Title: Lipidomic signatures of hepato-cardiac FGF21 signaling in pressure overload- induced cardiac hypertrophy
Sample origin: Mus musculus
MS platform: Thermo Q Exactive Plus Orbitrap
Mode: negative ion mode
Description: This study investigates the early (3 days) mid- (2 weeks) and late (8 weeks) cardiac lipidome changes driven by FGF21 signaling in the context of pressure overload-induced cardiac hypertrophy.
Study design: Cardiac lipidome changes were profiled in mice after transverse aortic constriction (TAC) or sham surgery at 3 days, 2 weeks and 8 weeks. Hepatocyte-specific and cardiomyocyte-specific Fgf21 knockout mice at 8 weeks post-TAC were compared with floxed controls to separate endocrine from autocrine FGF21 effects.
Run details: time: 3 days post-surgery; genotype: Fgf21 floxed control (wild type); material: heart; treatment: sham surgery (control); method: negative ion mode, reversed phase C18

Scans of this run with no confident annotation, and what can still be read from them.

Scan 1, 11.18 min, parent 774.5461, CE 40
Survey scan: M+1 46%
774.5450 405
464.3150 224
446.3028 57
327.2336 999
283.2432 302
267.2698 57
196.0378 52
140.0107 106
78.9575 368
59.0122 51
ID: A weak lead: PE O-40:7, C45H78NO7P, [M-H]-. Estimated probability 0.58.
Annotated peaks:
140.0107 C2H7NO4P-
196.0378 C5H11NO5P-
267.2698 C18H35O-
283.2432 C21H31-
446.3028 C23H45NO5P-
464.3150 C23H47NO6P-
774.5450 precursor

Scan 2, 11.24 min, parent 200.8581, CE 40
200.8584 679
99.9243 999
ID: Reads as inorganic or metal-containing ion. Estimated probability 0.80.

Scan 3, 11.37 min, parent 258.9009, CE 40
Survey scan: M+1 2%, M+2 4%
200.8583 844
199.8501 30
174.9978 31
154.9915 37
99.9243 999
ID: Reads as inorganic or metal-containing ion. Estimated probability 0.80.

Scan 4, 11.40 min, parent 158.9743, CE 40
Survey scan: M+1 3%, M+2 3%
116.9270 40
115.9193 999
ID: Reads as inorganic or metal-containing ion. Estimated probability 0.80.

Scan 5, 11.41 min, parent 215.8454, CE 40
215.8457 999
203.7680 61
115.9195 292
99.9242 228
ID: Reads as inorganic or metal-containing ion. This scan alone may not settle the call. Estimated probability 0.78.

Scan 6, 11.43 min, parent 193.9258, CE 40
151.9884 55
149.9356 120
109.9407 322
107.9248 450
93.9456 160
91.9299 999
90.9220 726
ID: Reads as inorganic or metal-containing ion. Estimated probability 0.80.

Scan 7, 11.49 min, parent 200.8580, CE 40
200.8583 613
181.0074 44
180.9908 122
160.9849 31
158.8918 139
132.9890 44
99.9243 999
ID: Reads as inorganic or metal-containing ion. Estimated probability 0.80.

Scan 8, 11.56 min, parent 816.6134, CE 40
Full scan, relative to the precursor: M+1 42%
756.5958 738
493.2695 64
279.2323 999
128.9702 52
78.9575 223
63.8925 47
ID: C45H87NO9P-; most likely C44H86NO7P as [M+HCOO]-. No structure assigned. Estimated probability 0.88.
Annotated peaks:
279.2323 C18H31O2-

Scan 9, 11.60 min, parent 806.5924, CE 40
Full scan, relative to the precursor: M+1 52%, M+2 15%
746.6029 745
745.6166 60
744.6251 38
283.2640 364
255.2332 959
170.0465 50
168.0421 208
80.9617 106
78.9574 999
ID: Ion formula probably C43H85NO10P-.

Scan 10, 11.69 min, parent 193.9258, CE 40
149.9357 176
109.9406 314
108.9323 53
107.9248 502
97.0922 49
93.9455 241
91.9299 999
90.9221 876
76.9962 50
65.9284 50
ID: Reads as inorganic or metal-containing ion. Estimated probability 0.80.

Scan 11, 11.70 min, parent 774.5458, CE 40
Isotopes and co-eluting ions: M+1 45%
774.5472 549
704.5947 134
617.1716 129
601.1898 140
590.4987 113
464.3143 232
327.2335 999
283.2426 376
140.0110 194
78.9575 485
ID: A weak lead: PE O-40:7, C45H78NO7P, [M-H]-. Estimated probability 0.55.
Annotated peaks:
140.0110 C2H7NO4P-
283.2426 C21H31-
327.2335 C22H31O2-
464.3143 C23H47NO6P-
774.5472 precursor

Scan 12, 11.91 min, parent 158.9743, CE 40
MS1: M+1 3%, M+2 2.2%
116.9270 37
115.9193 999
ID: Reads as inorganic or metal-containing ion. Estimated probability 0.80.

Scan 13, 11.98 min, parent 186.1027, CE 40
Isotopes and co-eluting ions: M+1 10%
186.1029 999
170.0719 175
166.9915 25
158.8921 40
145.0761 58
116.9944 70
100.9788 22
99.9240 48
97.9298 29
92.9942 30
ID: Formula: undetermined. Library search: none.

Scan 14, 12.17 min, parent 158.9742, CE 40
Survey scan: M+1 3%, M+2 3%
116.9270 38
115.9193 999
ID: Reads as inorganic or metal-containing ion. Estimated probability 0.80.

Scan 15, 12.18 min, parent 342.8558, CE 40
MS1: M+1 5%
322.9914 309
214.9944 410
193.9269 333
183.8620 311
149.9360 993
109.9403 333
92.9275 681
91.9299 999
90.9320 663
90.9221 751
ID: Reads as inorganic or metal-containing ion. Estimated probability 0.80.

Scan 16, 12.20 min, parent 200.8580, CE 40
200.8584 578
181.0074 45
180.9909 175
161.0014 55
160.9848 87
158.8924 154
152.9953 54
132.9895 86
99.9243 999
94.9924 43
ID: Reads as inorganic or metal-containing ion. Estimated probability 0.80.

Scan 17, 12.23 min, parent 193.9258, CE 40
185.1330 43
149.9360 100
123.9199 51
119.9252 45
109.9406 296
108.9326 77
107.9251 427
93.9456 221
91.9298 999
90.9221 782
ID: Reads as inorganic or metal-containing ion. Estimated probability 0.80.

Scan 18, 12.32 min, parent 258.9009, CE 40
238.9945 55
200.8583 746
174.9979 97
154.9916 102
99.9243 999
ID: Reads as inorganic or metal-containing ion. Estimated probability 0.80.

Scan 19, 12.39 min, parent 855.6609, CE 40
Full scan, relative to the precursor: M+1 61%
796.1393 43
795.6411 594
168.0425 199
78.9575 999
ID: Ion formula C48H92N2O8P-; adduct and structure open. Some main peaks are unassigned, so the spectrum may be mixed.

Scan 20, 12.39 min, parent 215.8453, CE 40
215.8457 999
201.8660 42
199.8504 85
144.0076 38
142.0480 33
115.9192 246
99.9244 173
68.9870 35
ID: Reads as inorganic or metal-containing ion. Estimated probability 0.80.

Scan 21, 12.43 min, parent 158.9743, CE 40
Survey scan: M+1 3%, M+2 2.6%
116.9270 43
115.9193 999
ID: Reads as inorganic or metal-containing ion. Estimated probability 0.80.

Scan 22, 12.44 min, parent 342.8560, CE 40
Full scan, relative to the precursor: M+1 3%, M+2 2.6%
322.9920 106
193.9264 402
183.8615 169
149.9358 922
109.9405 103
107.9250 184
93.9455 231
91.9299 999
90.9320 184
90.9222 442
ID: Reads as inorganic or metal-containing ion. Estimated probability 0.80.

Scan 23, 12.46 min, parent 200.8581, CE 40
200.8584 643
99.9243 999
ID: Reads as inorganic or metal-containing ion. Estimated probability 0.80.

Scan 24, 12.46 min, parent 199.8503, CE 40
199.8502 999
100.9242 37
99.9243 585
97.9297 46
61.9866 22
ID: Reads as inorganic or metal-containing ion. Estimated probability 0.80.

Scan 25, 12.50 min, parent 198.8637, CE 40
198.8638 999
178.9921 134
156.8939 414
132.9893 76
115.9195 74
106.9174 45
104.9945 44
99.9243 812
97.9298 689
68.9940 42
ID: Reads as inorganic or metal-containing ion. Estimated probability 0.80.

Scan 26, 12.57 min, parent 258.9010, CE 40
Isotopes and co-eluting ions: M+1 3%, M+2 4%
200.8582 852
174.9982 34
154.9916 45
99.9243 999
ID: Reads as inorganic or metal-containing ion. Estimated probability 0.80.

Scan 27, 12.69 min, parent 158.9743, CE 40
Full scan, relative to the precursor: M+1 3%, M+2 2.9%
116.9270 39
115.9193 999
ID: Reads as inorganic or metal-containing ion. Estimated probability 0.80.

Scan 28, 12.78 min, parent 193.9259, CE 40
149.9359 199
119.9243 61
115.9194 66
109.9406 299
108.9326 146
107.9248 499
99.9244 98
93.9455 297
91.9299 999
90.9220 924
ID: Reads as inorganic or metal-containing ion. Estimated probability 0.80.

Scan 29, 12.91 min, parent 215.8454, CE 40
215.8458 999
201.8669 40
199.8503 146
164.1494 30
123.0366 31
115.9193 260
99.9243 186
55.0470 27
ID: Reads as inorganic or metal-containing ion. Estimated probability 0.80.

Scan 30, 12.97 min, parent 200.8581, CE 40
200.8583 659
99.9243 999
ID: Reads as inorganic or metal-containing ion. Estimated probability 0.80.
